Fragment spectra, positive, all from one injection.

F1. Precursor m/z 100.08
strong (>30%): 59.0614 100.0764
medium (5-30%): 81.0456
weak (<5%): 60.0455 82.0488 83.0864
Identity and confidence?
Formula: undetermined. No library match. RT = 263 s

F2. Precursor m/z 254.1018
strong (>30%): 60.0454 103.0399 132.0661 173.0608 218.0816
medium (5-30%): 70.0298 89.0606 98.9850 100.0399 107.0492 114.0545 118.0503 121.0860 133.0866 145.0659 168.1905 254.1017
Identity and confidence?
By mass alone: 132.0661 C5H10NO3+, 121.0860 C5H13O3+, 118.0503 C4H8NO3+, 103.0399 C4H7O3+, 100.0399 C4H6NO2+, 89.0606 C4H9O2+, 70.0298 C3H4NO+, 60.0454 C2H6NO+. Formula: undetermined. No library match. RT = 256 s

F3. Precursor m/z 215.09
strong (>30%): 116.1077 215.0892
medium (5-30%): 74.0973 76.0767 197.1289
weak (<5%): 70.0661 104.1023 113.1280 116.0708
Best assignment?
By mass alone: 76.0767 C3H10NO+, 70.0661 C4H8N+. Formula: undetermined. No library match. RT = 261 s

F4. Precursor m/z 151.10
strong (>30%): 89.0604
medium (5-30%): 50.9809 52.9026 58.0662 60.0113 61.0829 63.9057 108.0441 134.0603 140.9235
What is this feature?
By mass alone: 58.0662 C3H8N+. Formula: undetermined. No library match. RT = 263 s

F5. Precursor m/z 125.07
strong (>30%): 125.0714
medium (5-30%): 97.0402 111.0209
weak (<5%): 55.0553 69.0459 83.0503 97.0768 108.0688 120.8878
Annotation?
By mass alone: 97.0768 C5H9N2+, 97.0402 C4H5N2O+, 69.0459 C3H5N2+, 55.0553 C4H7+. Formula: undetermined. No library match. RT = 257 s

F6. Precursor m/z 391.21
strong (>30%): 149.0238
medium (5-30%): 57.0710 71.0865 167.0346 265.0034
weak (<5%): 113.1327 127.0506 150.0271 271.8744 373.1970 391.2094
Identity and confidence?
By mass alone: 71.0865 C5H11+, 57.0710 C4H9+. Formula: undetermined. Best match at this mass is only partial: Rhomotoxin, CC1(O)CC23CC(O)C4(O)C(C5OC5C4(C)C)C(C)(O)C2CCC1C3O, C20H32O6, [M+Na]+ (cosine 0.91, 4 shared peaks). RT = 258 s

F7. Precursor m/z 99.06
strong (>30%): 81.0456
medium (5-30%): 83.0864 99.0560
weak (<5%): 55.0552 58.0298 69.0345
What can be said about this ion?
Formula: undetermined. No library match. RT = 259 s

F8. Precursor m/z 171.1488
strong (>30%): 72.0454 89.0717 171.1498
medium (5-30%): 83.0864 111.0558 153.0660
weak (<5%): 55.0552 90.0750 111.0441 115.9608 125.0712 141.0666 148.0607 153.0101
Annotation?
By mass alone: 89.0717 C3H9N2O+, 83.0864 C6H11+, 72.0454 C3H6NO+. Formula: undetermined. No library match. RT = 260 s

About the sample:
Sample origin: Paenibacillus_sp
Instrument: Q Exactive
Study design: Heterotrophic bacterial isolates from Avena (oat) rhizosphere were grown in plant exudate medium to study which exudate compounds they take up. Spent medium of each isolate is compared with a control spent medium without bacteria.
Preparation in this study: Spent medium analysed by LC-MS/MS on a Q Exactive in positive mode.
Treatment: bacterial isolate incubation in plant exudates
Method: Q Exactive, positive mode, LC-MS/MS
Strain: URHA0014
Material: spent medium
Title: Avena isolates exudates uptake
MassIVE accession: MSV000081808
